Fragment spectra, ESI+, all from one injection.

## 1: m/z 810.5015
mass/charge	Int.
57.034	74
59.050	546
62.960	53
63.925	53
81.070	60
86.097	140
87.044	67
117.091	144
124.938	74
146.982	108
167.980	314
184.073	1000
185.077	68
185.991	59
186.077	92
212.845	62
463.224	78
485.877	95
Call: Low-mass fragments fit 117.091 C6H13O2+, 87.044 C4H7O2+, 86.097 C5H12N+, 81.070 C6H9+, 59.050 C3H7O+, 57.034 C3H5O+. RT = 8.9 min

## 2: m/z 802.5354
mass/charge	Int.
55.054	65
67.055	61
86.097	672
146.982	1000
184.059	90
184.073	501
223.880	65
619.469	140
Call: Peaks explained: 184.059 C6H11NNaO4+, 146.982 C2H5NaO4P+, 86.097 C5H12N+, 55.054 C4H7+. Ion formula C44H78NNaO8P+; adduct and structure open. RT = 8.2 min

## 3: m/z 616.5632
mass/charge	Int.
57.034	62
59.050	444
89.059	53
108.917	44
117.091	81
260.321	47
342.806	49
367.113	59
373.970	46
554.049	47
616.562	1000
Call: Candidate ion formulas, none certain: C40H74NO3+ (score 0.19, explains 52%). Low-mass fragments fit 117.091 C6H13O2+, 89.059 C4H9O2+, 59.050 C3H7O+, 57.034 C3H5O+. RT = 9.0 min

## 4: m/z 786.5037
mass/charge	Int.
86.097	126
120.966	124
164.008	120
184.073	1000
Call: Assigned ions: 164.008 C2H8NNaO4P+, 86.097 C5H12N+. Ion formula probably C43H74NNaO8P+. RT = 8.2 min

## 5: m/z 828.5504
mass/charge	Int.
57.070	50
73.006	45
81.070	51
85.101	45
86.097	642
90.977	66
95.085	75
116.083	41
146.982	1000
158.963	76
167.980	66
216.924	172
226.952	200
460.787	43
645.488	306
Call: Main product ions: 146.982 C2H5NaO4P+, 95.085 C7H11+, 86.097 C5H12N+, 85.101 C6H13+, 81.070 C6H9+, 57.070 C4H9+. C46H80NNaO8P+; most likely C46H80NO8P as [M+Na]+. No structure assigned. Likely class: Glycerophospholipids. RT = 11.8 min

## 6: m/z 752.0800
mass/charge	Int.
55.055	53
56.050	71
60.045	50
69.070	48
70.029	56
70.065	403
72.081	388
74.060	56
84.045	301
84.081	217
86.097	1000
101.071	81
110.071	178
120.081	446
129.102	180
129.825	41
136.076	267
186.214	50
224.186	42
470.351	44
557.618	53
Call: Low-mass fragments fit 136.076 C8H10NO+, 120.081 C8H10N+, 110.071 C5H8N3+, 86.097 C5H12N+, 84.081 C5H10N+, 84.045 C4H6NO+, 72.081 C4H10N+, 70.065 C4H8N+. Possible markers: 136.076 (tyrosine immonium), 120.081 (phenylalanine immonium), 110.071 (histidine immonium). RT = 5.5 min

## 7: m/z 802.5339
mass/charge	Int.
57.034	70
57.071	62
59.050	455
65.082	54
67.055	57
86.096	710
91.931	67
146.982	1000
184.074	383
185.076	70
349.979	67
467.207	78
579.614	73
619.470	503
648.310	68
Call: Fragments: 146.982 C2H5NaO4P+, 86.096 C5H12N+, 59.050 C3H7O+, 57.034 C3H5O+. Ion formula probably C44H78NNaO8P+. Likely class: Glycerophospholipids. RT = 8.9 min

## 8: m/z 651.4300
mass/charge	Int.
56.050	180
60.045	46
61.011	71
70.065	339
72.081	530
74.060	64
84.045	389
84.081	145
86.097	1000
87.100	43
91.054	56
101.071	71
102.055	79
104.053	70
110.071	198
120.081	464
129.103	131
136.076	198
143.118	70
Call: Low-mass fragments fit 136.076 C8H10NO+, 120.081 C8H10N+, 110.071 C5H8N3+, 86.097 C5H12N+, 84.045 C4H6NO+, 72.081 C4H10N+, 70.065 C4H8N+, 56.050 C3H6N+. Possible markers: 136.076 (tyrosine immonium), 120.081 (phenylalanine immonium), 110.071 (histidine immonium). RT = 5.6 min

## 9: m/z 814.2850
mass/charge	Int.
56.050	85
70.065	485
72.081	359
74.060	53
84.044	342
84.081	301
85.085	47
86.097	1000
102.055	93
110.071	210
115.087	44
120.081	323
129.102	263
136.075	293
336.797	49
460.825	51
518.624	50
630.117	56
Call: Low-mass fragments fit 120.081 C8H10N+, 110.071 C5H8N3+, 102.055 C4H8NO2+, 86.097 C5H12N+, 84.081 C5H10N+, 84.044 C4H6NO+, 72.081 C4H10N+, 70.065 C4H8N+. Possible markers: 120.081 (phenylalanine immonium), 110.071 (histidine immonium), 86.097 (leucine or isoleucine immonium). RT = 5.5 min

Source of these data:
Organism: Mus musculus
MS platform: Q Exactive
Study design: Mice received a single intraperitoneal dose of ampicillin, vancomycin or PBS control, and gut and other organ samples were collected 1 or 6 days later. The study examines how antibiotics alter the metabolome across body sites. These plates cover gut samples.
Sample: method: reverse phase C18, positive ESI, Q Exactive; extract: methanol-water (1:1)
Title: ABX 3D Mouse Plates 1-16
Tags: 3DMouse
